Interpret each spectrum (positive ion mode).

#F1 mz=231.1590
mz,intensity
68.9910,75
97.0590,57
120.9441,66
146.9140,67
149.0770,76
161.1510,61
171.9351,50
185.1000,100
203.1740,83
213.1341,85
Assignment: No formula scored well. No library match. Retention time: 2.6 min.

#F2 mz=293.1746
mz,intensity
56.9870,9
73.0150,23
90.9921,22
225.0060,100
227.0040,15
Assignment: Ion formula probably C17H25O4+. Another ion of the same compound would help confirm this. Some main peaks are unassigned, so the spectrum may be mixed. Retention time: 2.6 min.

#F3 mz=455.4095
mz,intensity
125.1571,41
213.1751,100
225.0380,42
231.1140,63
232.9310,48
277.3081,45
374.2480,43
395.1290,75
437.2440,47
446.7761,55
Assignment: Ion formula probably C28H55O4+. Some main peaks are unassigned, so the spectrum may be mixed. Retention time: 2.6 min.

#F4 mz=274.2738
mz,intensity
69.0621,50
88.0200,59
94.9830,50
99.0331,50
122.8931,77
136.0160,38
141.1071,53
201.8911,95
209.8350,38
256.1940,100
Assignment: Ion formula probably C16H36NO2+. Retention time: 2.6 min.

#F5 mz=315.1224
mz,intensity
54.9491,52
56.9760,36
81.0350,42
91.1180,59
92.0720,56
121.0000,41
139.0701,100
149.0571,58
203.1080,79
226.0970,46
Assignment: No formula scored well. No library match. Retention time: 2.6 min.

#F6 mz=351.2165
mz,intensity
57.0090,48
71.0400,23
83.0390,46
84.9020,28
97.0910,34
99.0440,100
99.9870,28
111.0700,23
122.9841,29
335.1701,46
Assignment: Composition C20H31O5+; not identified further. Some main peaks are unassigned, so the spectrum may be mixed. Retention time: 2.7 min.

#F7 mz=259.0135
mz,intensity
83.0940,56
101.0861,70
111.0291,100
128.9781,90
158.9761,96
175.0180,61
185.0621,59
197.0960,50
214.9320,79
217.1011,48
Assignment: No formula scored well. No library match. Retention time: 2.7 min.

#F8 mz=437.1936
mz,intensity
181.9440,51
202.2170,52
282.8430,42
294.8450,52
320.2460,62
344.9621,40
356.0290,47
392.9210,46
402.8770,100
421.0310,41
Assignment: Ion formula probably C24H30NaO6+. Another ion of the same compound would help confirm this. Some main peaks are unassigned, so the spectrum may be mixed. Retention time: 2.6 min.

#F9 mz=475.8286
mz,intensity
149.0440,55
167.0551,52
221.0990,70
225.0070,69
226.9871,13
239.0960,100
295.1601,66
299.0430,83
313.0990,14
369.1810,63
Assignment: No formula scored well. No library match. Retention time: 2.6 min.

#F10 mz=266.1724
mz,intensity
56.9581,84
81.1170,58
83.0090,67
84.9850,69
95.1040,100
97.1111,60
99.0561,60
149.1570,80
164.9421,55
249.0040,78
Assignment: Ion formula probably C13H25NNaO3+. Another ion of the same compound would help confirm this. Some main peaks are unassigned, so the spectrum may be mixed. Retention time: 2.7 min.

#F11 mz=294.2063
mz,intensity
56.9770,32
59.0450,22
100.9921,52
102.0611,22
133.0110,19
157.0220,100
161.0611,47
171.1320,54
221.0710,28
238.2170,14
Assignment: Ion formula probably C17H28NO3+. Some main peaks are unassigned, so the spectrum may be mixed. Retention time: 2.6 min.

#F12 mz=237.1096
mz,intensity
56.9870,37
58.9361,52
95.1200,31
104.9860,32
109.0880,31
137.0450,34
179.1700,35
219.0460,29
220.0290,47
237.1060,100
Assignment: No formula scored well. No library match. Retention time: 2.6 min.

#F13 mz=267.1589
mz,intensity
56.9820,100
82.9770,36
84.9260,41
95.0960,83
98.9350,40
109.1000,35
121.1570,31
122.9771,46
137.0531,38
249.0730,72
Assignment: Ion formula probably C15H23O4+. A better scan would help confirm this. Some main peaks are unassigned, so the spectrum may be mixed. Retention time: 2.6 min.

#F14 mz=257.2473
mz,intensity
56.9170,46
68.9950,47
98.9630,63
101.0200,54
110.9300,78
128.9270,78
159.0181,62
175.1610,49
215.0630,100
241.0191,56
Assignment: No formula scored well. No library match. Retention time: 2.6 min.

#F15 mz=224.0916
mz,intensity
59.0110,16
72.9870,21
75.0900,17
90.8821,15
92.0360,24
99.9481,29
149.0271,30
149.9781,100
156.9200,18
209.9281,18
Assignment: Ion formula probably C11H14NO4+. Retention time: 2.6 min.

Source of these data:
Sample origin: Homo sapiens
Mass spectrometer: Orbitrap Eclipse
Study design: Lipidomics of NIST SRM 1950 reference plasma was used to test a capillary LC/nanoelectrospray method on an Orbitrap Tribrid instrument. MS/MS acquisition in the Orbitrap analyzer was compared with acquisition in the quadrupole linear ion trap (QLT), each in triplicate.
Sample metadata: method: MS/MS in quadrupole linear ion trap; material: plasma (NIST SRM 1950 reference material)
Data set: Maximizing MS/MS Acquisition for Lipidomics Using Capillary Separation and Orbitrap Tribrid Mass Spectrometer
